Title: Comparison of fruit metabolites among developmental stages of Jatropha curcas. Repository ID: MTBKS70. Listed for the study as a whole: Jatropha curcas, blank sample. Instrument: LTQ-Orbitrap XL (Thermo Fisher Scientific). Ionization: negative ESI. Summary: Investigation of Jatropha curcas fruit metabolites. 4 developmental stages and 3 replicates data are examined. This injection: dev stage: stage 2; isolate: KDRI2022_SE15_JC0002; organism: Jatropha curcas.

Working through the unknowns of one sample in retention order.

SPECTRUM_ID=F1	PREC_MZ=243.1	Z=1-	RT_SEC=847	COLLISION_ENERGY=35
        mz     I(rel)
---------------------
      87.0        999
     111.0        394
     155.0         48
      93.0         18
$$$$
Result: Reads as inorganic or metal-containing ion. Confidence 0.65.

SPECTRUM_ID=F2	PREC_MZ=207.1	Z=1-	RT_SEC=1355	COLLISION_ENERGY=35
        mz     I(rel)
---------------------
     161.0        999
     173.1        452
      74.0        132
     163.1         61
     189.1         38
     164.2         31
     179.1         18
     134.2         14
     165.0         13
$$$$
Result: Best ion formula, uncertain: C7H11O7-. This ion alone may not settle the call.

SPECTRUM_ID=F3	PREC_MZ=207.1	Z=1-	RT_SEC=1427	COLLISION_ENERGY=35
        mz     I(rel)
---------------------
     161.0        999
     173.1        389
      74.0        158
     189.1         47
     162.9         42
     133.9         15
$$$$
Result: Best ion formula, uncertain: C7H11O7-. Confidence 0.79.
